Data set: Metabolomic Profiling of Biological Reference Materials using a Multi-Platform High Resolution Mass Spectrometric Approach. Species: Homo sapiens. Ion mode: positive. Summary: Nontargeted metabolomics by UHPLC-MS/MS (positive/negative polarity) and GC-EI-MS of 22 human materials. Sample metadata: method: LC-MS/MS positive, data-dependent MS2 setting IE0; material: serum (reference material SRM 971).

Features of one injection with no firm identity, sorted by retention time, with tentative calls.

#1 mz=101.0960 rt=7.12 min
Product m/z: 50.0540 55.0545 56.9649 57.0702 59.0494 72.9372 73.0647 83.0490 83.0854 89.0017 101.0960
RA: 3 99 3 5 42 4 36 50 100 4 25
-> Ion C6H13O+, likely [M+H]+ of C6H12O; structure open. Confidence 0.78.
Fragment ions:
55.0545 C4H7+ (C2H6O lost)
57.0702 C4H9+ (C2H4O lost)
59.0494 C3H7O+ (C3H6 lost)
73.0647 C4H9O+ (C2H4 lost)
83.0854 C6H11+ (H2O lost)
101.0960 C6H13O+ (precursor)

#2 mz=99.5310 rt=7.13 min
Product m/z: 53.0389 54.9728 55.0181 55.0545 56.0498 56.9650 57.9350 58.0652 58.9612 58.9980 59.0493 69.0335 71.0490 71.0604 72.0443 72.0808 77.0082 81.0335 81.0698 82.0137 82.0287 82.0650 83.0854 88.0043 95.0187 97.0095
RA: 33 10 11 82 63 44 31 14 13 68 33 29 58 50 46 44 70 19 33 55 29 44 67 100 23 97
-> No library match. No formula scored well.

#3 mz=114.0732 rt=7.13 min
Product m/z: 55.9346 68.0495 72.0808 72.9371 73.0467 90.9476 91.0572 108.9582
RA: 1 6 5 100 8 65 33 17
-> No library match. No formula scored well.

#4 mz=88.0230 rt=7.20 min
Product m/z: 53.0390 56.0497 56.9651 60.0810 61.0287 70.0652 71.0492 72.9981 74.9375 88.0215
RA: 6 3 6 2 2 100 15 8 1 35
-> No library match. No formula scored well.

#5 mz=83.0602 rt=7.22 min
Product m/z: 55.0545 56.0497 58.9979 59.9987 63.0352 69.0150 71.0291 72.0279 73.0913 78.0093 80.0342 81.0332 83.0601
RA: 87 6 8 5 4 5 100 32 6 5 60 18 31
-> Ion C4H7N2+, likely [M+H]+ of C4H6N2; structure open. Much of the strong signal is not assigned to this ion.

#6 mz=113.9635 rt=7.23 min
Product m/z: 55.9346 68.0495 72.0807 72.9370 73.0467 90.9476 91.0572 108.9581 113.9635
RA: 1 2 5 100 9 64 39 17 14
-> Probably not a sample metabolite as such: iron adduct ion, FeC2H4NO+. Confidence 0.97.

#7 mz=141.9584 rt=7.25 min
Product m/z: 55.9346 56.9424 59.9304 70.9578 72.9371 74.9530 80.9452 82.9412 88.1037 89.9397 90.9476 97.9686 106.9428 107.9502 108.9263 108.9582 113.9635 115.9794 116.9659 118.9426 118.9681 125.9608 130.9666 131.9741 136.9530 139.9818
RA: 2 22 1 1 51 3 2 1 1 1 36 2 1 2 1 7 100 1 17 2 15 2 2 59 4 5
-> Reads as inorganic or metal-containing ion. Confidence 0.80.

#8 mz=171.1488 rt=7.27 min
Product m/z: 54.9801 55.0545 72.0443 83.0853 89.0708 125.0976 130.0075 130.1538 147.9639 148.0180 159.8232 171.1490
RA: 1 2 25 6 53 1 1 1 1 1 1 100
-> Ion C9H19N2O+, likely [M+H]+ of C9H18N2O; structure open. Confidence 0.90.
Fragment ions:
72.0443 C3H6NO+ (C6H13N lost)
83.0853 C6H11+ (C3H8N2O lost)
89.0708 C3H9N2O+ (C6H10 lost)
171.1490 C9H19N2O+ (precursor)
Ranked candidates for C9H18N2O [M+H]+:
3-Cyclohexyl-1,1-dimethylurea, CN(C)C(=O)NC1CCCCC1 28%
other 72%

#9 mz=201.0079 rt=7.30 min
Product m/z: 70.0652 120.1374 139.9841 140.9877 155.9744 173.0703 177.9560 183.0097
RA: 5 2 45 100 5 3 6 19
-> Reads as inorganic or metal-containing ion. Confidence 0.80.

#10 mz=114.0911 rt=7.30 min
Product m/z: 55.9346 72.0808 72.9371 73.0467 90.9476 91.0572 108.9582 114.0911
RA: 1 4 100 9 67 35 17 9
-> Composition C6H12NO+; not identified further. This ion alone may not settle the call. Much of the strong signal is not assigned to this ion.

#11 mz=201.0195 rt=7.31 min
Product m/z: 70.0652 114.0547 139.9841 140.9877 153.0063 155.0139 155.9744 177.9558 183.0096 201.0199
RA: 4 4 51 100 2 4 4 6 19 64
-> Tentative composition C5H11Cl2N2O2+. This scan alone may not settle the call.

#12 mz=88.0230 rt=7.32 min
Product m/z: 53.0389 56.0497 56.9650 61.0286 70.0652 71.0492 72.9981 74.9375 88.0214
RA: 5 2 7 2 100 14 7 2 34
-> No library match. No formula scored well.

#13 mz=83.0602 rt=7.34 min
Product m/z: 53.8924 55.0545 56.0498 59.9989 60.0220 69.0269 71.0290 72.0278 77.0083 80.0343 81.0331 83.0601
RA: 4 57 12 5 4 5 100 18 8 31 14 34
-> Ion C4H7N2+, likely [M+H]+ of C4H6N2; structure open. Much of the strong signal is not assigned to this ion.

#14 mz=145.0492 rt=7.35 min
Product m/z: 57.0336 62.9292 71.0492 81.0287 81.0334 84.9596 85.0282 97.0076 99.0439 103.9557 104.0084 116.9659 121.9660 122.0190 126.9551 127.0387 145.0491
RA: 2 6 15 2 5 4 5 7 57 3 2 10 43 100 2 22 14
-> Composition C6H9O4+; not identified further. Much of the strong signal is not assigned to this ion.

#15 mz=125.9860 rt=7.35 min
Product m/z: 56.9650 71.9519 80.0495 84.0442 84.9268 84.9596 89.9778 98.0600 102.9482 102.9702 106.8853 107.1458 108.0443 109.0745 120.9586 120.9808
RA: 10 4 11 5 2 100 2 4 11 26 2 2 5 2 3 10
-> Probably not a sample metabolite as such: calcium adduct ion, CaC3H4NO2+. Confidence 0.65.

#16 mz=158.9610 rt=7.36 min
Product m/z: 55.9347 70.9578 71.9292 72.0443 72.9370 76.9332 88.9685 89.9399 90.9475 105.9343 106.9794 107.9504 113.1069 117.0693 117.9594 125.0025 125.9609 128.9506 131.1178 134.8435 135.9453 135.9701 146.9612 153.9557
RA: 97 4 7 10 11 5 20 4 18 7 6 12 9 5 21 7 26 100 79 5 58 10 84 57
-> Reads as inorganic or metal-containing ion. Confidence 0.80.

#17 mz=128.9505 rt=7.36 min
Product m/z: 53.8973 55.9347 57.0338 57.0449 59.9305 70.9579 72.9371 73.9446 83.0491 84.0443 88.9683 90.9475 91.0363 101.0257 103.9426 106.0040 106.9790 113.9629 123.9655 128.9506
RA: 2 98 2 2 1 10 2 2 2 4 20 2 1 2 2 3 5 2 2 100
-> Reads as inorganic or metal-containing ion. Confidence 0.80.

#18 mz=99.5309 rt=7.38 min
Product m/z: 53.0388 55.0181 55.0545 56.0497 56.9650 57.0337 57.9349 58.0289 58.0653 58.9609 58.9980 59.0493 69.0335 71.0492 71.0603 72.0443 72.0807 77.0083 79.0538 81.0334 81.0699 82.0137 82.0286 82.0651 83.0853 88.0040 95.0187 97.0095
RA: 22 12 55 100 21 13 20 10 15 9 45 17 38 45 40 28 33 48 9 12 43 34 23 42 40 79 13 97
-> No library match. No formula scored well.

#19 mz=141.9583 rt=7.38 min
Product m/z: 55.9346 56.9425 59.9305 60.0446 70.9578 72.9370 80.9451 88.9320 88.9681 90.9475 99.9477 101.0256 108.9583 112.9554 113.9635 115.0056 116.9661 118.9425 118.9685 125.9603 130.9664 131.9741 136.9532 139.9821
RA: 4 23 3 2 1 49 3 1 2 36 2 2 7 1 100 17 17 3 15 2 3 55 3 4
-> Reads as inorganic or metal-containing ion. Confidence 0.80.
